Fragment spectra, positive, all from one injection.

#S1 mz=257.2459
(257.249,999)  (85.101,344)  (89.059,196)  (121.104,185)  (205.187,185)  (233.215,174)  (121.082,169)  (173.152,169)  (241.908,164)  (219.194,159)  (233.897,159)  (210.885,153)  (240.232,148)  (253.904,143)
Ion formula probably C16H33O2+. Much of the strong signal is not assigned to this ion. Eluted at 7.6 min.

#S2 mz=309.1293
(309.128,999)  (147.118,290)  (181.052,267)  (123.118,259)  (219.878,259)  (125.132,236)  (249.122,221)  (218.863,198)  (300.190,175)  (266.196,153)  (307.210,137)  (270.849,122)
Ion formula probably C14H22NaO6+. This ion alone may not settle the call. Eluted at 7.7 min.

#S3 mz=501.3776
(483.367,999) [C28H51O6+]  (227.130,510) [C12H19O4+]  (245.140,383) [C12H21O5+]  (484.373,344)  (189.110,247) [C9H17O4+]  (313.274,225) [C19H37O3+]  (229.128,149)  (112.083,145)  (400.018,140)  (463.344,136)  (108.090,132)  (107.078,128)  (483.323,128)  (137.132,123) [C10H17+]
Ion formula probably C28H53O7+. Eluted at 7.8 min.

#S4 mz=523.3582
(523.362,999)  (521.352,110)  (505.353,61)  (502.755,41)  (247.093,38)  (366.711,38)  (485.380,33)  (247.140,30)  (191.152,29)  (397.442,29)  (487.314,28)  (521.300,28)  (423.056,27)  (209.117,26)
The ion is C28H52NaO7+. This ion alone may not settle the call. Eluted at 7.8 min.

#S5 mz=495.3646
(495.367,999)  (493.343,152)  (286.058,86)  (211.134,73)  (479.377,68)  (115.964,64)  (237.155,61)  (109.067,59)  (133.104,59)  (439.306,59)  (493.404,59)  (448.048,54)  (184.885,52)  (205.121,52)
Ion formula probably C27H52NaO6+. This ion alone may not settle the call. Eluted at 7.9 min.

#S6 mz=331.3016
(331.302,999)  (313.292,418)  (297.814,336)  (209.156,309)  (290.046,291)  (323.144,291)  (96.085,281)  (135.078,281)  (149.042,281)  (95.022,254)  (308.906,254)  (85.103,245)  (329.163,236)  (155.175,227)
Neutral losses: H2O to 313.292. No confident formula. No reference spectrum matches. Eluted at 8.0 min.

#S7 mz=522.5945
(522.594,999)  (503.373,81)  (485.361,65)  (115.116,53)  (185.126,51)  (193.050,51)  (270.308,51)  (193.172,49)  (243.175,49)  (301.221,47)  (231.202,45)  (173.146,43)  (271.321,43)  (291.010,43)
Ion formula probably C36H76N+. This scan alone may not settle the call. Eluted at 8.2 min.

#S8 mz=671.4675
(227.126,999) [C12H19O4+]  (483.365,843) [C28H51O6+]  (189.109,727)  (654.466,632)  (415.229,591) [C21H35O8+]  (397.223,564) [C21H33O7+]  (653.458,550) [C37H65O9+]  (398.215,489)  (416.231,408)  (668.490,272)  (484.375,245)  (559.241,238)  (125.096,224) [C8H13O+]  (215.096,217)
Ion formula probably C37H67O10+. Eluted at 8.2 min.

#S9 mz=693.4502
(693.452,999) [C37H66NaO10+ precursor]  (691.462,93)  (437.212,79) [C21H34NaO8+]  (506.355,77)  (163.016,70)  (194.087,68)  (377.183,62)  (101.096,56) [C6H13O+]  (211.093,56) [C9H16NaO4+]  (141.959,54)  (153.088,54) [C7H14NaO2+]  (256.005,54)  (331.151,54)  (347.214,54)
Ion formula probably C37H66NaO10+. This ion alone may not settle the call. Eluted at 8.2 min.

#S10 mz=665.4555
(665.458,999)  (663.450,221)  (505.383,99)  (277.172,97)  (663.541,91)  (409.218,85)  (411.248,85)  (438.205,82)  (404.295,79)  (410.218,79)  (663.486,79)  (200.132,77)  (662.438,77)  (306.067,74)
Ion formula probably C36H66NaO9+. This ion alone may not settle the call. Eluted at 8.3 min.

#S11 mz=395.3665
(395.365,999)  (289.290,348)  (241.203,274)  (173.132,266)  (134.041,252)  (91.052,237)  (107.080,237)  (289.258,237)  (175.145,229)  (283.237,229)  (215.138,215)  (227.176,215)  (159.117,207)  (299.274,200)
Ion formula probably C29H47+. This scan alone may not settle the call. Much of the strong signal is not assigned to this ion. Eluted at 8.4 min.

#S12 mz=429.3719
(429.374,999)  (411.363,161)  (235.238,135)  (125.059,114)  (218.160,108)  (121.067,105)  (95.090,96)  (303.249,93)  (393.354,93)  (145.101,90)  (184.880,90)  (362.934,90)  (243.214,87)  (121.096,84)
Ion formula probably C29H49O2+. Eluted at 8.5 min.

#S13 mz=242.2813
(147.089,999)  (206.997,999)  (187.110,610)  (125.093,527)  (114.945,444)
Ion formula probably C16H36N+. This scan alone may not settle the call. Eluted at 8.7 min.

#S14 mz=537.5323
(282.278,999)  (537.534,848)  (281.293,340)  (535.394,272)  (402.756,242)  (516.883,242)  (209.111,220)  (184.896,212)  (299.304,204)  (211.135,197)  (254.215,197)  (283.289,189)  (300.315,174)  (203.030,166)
The ion is C34H69N2O2+. This scan alone may not settle the call. Eluted at 8.9 min.

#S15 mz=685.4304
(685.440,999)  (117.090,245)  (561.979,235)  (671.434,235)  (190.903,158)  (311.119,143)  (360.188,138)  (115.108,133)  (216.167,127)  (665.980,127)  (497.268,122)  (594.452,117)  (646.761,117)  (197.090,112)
Ion formula probably C42H63NaO4P+. This ion alone may not settle the call. Eluted at 8.9 min.

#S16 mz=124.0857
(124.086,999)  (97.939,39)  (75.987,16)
The ion is C6H10N3+. This scan alone may not settle the call. Eluted at 9.0 min.

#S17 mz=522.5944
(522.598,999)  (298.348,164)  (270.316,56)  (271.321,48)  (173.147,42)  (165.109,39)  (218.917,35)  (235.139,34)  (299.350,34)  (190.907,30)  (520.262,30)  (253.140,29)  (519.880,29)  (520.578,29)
Ion formula probably C36H76N+. Eluted at 9.0 min.

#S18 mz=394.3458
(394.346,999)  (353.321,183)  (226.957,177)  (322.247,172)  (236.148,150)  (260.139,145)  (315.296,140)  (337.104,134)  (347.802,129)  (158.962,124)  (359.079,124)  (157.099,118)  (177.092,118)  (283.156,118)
Ion formula probably C28H44N+. This scan alone may not settle the call. Much of the strong signal is not assigned to this ion. Eluted at 9.0 min.

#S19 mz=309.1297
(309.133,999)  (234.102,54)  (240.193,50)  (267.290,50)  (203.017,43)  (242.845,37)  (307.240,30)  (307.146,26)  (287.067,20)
Ion formula probably C14H22NaO6+. This ion alone may not settle the call. Eluted at 9.1 min.

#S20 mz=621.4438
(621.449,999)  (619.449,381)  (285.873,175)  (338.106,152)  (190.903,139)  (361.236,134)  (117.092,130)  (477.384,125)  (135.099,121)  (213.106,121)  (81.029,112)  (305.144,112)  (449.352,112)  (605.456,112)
Ion formula probably C38H62NaO5+. This ion alone may not settle the call. Eluted at 9.1 min.

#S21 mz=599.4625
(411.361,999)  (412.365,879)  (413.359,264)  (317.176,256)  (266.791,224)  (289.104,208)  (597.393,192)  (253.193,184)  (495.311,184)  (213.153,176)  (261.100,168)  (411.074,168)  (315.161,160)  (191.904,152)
Ion formula probably C38H63O5+. This scan alone may not settle the call. Much of the strong signal is not assigned to this ion. Eluted at 9.2 min.

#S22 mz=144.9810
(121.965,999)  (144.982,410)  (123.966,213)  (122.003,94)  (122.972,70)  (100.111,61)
Likely inorganic or metal-containing ion. This scan alone may not settle the call. Eluted at 9.3 min.

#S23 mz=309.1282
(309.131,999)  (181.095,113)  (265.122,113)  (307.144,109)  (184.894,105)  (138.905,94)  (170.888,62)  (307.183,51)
Ion formula probably C14H22NaO6+. This ion alone may not settle the call. Eluted at 9.9 min.

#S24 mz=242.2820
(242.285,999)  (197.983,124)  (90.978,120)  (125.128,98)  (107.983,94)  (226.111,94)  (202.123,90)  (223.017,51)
Ion formula probably C16H36N+. This scan alone may not settle the call. Eluted at 9.9 min.

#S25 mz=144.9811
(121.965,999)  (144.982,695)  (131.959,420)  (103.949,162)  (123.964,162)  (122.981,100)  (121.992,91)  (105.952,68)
Likely inorganic or metal-containing ion. Eluted at 10.0 min.

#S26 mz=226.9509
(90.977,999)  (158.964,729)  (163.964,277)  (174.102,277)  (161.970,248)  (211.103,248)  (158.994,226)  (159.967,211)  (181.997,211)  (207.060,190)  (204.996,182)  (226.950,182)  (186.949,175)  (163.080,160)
Reads as salt cluster ion (C3HO4F3Na3+). This scan alone may not settle the call. Eluted at 10.0 min.

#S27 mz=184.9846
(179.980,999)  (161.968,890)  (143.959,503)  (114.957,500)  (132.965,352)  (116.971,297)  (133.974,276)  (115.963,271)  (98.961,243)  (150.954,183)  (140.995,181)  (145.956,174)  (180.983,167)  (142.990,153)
Likely inorganic or metal-containing ion. Eluted at 10.0 min.

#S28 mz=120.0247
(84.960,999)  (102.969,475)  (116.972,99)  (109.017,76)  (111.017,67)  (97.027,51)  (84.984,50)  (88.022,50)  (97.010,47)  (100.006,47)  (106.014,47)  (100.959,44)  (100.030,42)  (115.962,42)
Likely inorganic or metal-containing ion. Eluted at 10.0 min.

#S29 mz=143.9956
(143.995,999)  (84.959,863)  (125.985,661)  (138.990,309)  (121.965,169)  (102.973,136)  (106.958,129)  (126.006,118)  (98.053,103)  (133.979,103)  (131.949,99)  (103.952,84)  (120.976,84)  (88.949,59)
Likely inorganic or metal-containing ion. Eluted at 10.0 min.

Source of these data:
Instrument: maXis
Method: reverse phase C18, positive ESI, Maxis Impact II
Run type: blank
Dataset: Lululemon clothes study
Tags: clothes, beauty
